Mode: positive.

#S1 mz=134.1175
strong (>30%): 102.0913 [C5H12NO+ (loss of CH4O)] 134.1174 [precursor]
medium (5-30%): 92.9002 120.0236
weak (<5%): 60.0811 [C3H10N+ (loss of C3H6O2)] 111.0231
Call: Ion C6H16NO2+, likely [M]+ of C6H16NO2; structure open. Elutes at 0.3 min.
Possible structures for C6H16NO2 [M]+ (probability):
COC(O)C[N+](C)(C)C (in silico) 0.20
not listed 0.80

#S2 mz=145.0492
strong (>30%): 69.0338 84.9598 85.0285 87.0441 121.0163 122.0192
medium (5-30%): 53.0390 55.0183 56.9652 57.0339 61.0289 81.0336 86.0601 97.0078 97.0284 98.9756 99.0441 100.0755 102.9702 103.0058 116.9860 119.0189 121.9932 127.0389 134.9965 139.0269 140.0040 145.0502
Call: Ion formula C6H9O4+; adduct and structure open. Some main peaks are unassigned, so the spectrum may be mixed. Elutes at 0.3 min.

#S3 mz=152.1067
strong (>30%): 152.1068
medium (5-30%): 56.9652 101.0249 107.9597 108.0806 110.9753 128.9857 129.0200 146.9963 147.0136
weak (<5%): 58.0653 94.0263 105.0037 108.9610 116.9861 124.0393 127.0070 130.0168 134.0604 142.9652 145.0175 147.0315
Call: Ion formula C9H14NO+; adduct and structure open. A better scan would help confirm this. Elutes at 0.3 min.

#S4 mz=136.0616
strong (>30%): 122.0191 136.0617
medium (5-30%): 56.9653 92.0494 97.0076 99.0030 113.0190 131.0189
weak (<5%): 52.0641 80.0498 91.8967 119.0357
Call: Ion formula C5H6N5+; adduct and structure open. Elutes at 0.4 min.

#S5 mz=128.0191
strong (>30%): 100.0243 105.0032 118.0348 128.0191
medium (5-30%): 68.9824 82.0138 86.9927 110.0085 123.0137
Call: Reads as magnesium adduct ion (MgC3H6NO3+). Elutes at 0.2 min.

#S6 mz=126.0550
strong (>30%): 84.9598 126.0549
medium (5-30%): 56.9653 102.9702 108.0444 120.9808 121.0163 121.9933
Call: Ion formula C6H8NO2+; adduct and structure open. Some main peaks are unassigned, so the spectrum may be mixed. Elutes at 0.3 min.

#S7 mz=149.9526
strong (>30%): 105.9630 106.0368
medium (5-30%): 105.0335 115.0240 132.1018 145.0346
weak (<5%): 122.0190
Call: Reads as inorganic or metal-containing ion. A better scan would help confirm this. Elutes at 0.3 min.

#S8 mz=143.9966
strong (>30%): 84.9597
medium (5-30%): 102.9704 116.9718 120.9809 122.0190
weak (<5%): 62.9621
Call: Reads as inorganic or metal-containing ion. Elutes at 0.2 min.

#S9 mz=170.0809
strong (>30%): 126.0548 [C6H8NO2+ (loss of C2H4O)] 170.0809 [precursor]
medium (5-30%): 146.9935 152.0703 [C8H10NO2+ (loss of H2O)]
weak (<5%): 57.9238 62.0189 66.0096 96.0442 [C5H6NO+ (loss of C3H6O2)] 107.9595 116.9657 134.0595 [C8H8NO+ (loss of 2 H2O)] 138.0548 [C7H8NO2+ (loss of CH4O)] 142.0505 [C6H8NO3+ (loss of C2H4)] 152.0342
Call: Ion C8H12NO3+, likely [M+H]+ of C8H11NO3; structure open. Elutes at 0.4 min.

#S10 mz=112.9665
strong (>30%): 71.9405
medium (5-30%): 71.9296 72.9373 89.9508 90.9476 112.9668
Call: Reads as inorganic or metal-containing ion. Elutes at 0.3 min.

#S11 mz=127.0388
strong (>30%): 69.0338 [C4H5O+ (loss of C2H2O2)] 81.0336 [C5H5O+ (loss of CH2O2)] 105.0034 109.0284 [C6H5O2+ (loss of H2O)] 121.9934 127.0388 [precursor]
medium (5-30%): 53.0391 [C4H5+ (loss of C2H2O3)] 55.0183 [C3H3O+ (loss of C3H4O2)] 55.9348 56.9652 57.9352 71.0495 [C4H7O+ (loss of C2O2)] 83.0128 [C4H3O2+ (loss of C2H4O)] 84.9598 85.0284 [C4H5O2+ (loss of C2H2O)] 86.9927 97.0283 [C5H5O2+ (loss of CH2O)] 99.0439 [C5H7O2+ (loss of CO)] 100.0244 102.9701 103.9829 116.9719 118.0347 118.9672 119.0186 123.0136
weak (<5%): 88.9685 120.9808
Call: Ion formula C6H7O3+; adduct and structure open. Elutes at 0.3 min.

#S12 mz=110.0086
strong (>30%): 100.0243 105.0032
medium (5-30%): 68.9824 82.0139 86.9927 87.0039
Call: Reads as magnesium adduct ion (MgC3H4NO2+). Elutes at 0.2 min.

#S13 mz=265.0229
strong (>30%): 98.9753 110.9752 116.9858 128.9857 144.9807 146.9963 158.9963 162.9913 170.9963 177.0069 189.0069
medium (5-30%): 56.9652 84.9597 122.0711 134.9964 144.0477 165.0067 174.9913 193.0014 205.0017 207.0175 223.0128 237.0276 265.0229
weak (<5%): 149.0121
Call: Reads as calcium adduct ion (CaC7H13O8+). Elutes at 0.3 min.

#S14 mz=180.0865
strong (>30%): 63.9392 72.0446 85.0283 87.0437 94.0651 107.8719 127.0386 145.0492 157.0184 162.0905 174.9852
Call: Ion formula C6H14NO5+; adduct and structure open. Elutes at 0.4 min.

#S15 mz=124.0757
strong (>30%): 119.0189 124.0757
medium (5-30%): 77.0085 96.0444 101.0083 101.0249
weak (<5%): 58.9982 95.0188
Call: Ion formula C7H10NO+; adduct and structure open. Elutes at 0.3 min.

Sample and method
Acquired on: Q Exactive
Run details: method: C18 reversed-phase, positive mode, Q Exactive DDA; run type: blank
Data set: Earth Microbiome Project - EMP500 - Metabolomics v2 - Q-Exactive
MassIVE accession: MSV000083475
